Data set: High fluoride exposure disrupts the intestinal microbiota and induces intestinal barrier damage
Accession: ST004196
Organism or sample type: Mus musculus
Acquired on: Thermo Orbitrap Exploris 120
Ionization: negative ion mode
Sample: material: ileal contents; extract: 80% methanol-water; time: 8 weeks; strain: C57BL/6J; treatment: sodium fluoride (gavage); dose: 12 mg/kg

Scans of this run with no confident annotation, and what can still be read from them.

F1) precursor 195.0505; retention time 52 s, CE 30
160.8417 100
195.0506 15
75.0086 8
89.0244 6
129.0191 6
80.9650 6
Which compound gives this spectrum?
The ion is C6H11O7-. Much of the strong signal is not assigned to this ion. The spectrum may be mixed.

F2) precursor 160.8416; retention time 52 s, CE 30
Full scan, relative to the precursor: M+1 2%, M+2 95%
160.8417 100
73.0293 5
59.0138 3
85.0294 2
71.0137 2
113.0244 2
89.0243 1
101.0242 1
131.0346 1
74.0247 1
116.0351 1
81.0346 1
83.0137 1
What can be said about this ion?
No annotation.

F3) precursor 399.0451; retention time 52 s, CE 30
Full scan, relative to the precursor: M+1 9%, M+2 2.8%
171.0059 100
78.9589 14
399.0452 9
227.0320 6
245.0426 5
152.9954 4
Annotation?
[M-H]- of C9H22O13P2; best candidate, uncertain: bis(glycerophospho)glycerol, O=P(O)(OCC(O)CO)OCC(O)COP(=O)(O)OCC(O)CO.
Candidates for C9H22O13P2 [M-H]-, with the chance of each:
  bis(glycerophospho)glycerol, O=P(O)(OCC(O)CO)OCC(O)COP(=O)(O)OCC(O)CO (0.64)
  O=P(O)(OCC(O)CO)OP(=O)(OCC(O)CO)OCC(O)CO (0.03)
  none of these (0.33)

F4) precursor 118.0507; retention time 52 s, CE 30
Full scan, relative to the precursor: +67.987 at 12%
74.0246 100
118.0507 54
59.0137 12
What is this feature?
[M-H]- of C4H9NO3; best candidate, uncertain: threonine, CC(O)C(N)C(=O)O. Likely class: Carboxylic acids and derivatives.
Candidates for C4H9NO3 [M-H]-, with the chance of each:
  threonine, CC(O)C(N)C(=O)O (0.70)
  none of these (0.30)

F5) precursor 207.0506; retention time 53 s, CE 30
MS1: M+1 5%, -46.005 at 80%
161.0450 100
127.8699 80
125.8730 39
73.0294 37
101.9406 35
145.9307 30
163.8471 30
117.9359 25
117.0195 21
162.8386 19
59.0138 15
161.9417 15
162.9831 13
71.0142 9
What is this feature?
Precursor loses CH2O2 to 161.0450. The ion is C7H11O7-. Much of the strong signal is not assigned to this ion.

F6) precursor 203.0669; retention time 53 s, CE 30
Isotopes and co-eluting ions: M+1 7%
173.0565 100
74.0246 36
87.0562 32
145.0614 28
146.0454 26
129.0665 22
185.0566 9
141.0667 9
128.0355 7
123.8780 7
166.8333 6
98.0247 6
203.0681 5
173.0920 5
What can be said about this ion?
Precursor loses CH2O to 173.0565, C2H2O3 to 129.0665, C5H7NO3 to 74.0246. Tentatively 2-[[(2S)-2-acetamido-3-hydroxypropanoyl]amino]acetic acid, CC(=O)NC(CO)C(=O)NCC(=O)O or a related isomer (C7H12N2O5, [M-H]-). Likely class: Carboxylic acids and derivatives.
Candidates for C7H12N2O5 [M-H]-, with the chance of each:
  2-[[(2S)-2-acetamido-3-hydroxypropanoyl]amino]acetic acid, CC(=O)NC(CO)C(=O)NCC(=O)O (0.52)
  2-[(2-acetamidoacetyl)amino]-3-hydroxypropanoic acid, CC(=O)NCC(=O)NC(CO)C(=O)O (0.04)
  none of these (0.44)

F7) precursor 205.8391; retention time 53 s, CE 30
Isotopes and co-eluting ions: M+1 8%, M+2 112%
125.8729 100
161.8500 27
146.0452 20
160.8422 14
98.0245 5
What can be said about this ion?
Reads as inorganic or metal-containing ion.

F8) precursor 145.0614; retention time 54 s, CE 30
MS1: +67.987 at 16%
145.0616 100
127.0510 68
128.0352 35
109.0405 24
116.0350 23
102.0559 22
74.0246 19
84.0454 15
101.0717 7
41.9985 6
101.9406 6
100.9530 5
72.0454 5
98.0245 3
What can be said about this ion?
Precursor loses NH3 to 128.0352, H2O to 127.0510, 2 H2O to 109.0405, HNCO to 102.0559. [M-H]- of C5H10N2O3; best candidate, uncertain: Glutamine, NC(=O)CCC(N)C(=O)O. Likely class: Carboxylic acids and derivatives.
Candidates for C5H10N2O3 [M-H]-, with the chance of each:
  Glutamine, NC(=O)CCC(N)C(=O)O (0.58)
  none of these (0.42)

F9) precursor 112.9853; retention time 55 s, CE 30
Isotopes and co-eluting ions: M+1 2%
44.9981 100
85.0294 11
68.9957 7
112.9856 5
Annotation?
Likely formula C2HF3O2 ([M-H]-, ion C2F3O2-). Much of the strong signal is not assigned to this ion.

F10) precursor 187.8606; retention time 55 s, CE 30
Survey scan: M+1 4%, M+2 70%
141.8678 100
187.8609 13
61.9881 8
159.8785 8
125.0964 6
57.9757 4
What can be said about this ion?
Reads as inorganic or metal-containing ion.

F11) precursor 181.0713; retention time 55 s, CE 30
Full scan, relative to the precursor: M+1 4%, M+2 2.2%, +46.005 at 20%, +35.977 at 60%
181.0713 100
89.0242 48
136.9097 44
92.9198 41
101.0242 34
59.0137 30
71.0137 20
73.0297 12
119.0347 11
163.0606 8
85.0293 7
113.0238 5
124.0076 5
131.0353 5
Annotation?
Precursor loses H2O to 163.0606. Likely Mannitol, OCC(O)C(O)C(O)C(O)CO or a close isomer (C6H14O6, [M-H]-). Likely class: Organooxygen compounds.
Candidates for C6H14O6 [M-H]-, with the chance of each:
  Mannitol, OCC(O)C(O)C(O)C(O)CO (0.27)
  none of these (0.73)

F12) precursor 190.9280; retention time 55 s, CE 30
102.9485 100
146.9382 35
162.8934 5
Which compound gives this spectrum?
Reads as inorganic or metal-containing ion. A better scan would help confirm this.

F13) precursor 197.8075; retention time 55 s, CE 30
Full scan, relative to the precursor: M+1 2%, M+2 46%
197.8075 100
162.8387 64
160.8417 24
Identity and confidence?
Reads as inorganic or metal-containing ion.

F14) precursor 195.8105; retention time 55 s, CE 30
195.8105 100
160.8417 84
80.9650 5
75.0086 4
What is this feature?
Reads as inorganic or metal-containing ion. A better scan would help confirm this.

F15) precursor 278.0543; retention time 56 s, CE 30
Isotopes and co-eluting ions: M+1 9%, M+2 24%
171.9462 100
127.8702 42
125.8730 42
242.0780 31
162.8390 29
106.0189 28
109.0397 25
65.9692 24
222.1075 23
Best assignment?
Reads as inorganic or metal-containing ion.

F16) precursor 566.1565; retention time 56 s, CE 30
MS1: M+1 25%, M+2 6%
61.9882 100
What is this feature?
Formula candidates: C18H32NO19- (65% of fragment height).

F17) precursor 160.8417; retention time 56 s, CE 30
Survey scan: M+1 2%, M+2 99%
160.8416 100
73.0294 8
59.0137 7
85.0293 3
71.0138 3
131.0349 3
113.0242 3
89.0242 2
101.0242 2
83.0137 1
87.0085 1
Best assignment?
No annotation.

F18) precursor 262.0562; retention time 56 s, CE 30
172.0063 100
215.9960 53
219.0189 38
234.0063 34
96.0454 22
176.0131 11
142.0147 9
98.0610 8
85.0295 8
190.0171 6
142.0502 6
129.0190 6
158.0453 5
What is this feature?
The ion is C9H12NO8-. A better scan would help confirm this. Much of the strong signal is not assigned to this ion. The spectrum may be mixed.

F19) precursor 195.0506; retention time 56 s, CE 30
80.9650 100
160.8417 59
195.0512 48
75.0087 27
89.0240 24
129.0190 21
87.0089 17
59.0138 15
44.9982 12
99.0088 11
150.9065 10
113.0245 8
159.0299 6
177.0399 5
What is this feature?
The ion is C6H11O7-. The spectrum may be mixed.

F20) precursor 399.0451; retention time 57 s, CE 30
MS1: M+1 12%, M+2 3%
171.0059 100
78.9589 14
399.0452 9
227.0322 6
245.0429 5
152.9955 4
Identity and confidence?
[M-H]- of C9H22O13P2; best candidate, uncertain: bis(glycerophospho)glycerol, O=P(O)(OCC(O)CO)OCC(O)COP(=O)(O)OCC(O)CO.
Candidates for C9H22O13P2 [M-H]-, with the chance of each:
  bis(glycerophospho)glycerol, O=P(O)(OCC(O)CO)OCC(O)COP(=O)(O)OCC(O)CO (0.64)
  O=P(O)(OCC(O)CO)OP(=O)(OCC(O)CO)OCC(O)CO (0.03)
  none of these (0.33)

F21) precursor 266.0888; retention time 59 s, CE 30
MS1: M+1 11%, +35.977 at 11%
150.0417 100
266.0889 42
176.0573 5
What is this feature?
Likely 2'-Deoxyguanosine, N=c1nc(O)c2ncn(C3CC(O)C(CO)O3)c2[nH]1 (C10H13N5O4, [M-H]-).
Candidates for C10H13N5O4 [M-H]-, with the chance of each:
  2'-Deoxyguanosine, N=c1nc(O)c2ncn(C3CC(O)C(CO)O3)c2[nH]1 (0.81)
  none of these (0.19)

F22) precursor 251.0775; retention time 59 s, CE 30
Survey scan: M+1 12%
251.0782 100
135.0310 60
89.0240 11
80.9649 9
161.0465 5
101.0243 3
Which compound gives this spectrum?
[M-H]- of C10H12N4O4; best candidate, uncertain: Deoxyinosine, O=c1[nH]cnc2c1ncn2C1CC(O)C(CO)O1. Likely class: Purine nucleosides.
Candidates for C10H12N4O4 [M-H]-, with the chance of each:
  Deoxyinosine, O=c1[nH]cnc2c1ncn2C1CC(O)C(CO)O1 (0.60)
  1-[4-hydroxy-5-(hydroxymethyl)oxolan-2-yl]-7H-purin-6-one, O=c1c2[nH]cnc2ncn1C1CC(O)C(CO)O1 (0.03)
  none of these (0.37)

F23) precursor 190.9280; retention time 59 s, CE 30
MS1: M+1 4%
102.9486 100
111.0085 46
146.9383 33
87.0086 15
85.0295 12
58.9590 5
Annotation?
Reads as inorganic or metal-containing ion.

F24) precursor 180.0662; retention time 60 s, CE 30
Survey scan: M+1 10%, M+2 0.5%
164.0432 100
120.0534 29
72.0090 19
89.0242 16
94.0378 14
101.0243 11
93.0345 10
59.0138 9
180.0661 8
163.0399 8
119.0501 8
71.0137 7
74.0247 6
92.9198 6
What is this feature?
The ion is C9H10NO3-. Much of the strong signal is not assigned to this ion.

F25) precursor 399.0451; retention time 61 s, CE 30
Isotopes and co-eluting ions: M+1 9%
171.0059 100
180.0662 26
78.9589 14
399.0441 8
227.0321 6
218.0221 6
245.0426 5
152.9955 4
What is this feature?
[M-H]- of C9H22O13P2; best candidate, uncertain: bis(glycerophospho)glycerol, O=P(O)(OCC(O)CO)OCC(O)COP(=O)(O)OCC(O)CO.
Candidates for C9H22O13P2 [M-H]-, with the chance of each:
  bis(glycerophospho)glycerol, O=P(O)(OCC(O)CO)OCC(O)COP(=O)(O)OCC(O)CO (0.62)
  O=P(O)(OCC(O)CO)OP(=O)(OCC(O)CO)OCC(O)CO (0.03)
  none of these (0.35)

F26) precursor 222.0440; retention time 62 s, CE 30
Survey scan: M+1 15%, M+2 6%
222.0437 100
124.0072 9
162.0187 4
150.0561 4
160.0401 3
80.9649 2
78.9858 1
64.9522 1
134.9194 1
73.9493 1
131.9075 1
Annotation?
Reads as calcium adduct ion (CaC9H12NO3-).

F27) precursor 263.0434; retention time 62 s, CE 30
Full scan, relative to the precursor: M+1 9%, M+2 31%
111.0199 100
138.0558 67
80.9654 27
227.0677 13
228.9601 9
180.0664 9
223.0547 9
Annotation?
Precursor loses HCl to 227.0677. [M+Cl]- of C9H12N2O5; best candidate, uncertain: deoxyuridine, O=c1ccn(C2CC(O)C(CO)O2)c(=O)[nH]1.
Candidates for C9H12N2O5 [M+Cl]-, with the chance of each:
  deoxyuridine, O=c1ccn(C2CC(O)C(CO)O2)c(=O)[nH]1 (0.64)
  CC1OC(n2ccc(=O)[nH]c2=O)C(O)C1O (0.15)
  O=c1ccn(C2COC(CO)C2O)c(=O)[nH]1 (0.03)
  O=c1ccn(C2OC(CO)C2CO)c(=O)[nH]1 (0.03)
  none of these (0.15)

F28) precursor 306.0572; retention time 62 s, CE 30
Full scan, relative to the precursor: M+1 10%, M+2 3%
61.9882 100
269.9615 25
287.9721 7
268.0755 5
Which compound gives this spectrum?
Formula candidates: C9H12N3O9- (35% of fragment height).

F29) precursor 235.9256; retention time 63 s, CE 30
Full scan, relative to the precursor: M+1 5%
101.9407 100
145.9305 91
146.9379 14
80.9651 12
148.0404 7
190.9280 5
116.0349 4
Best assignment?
Reads as inorganic or metal-containing ion. A better scan would help confirm this.
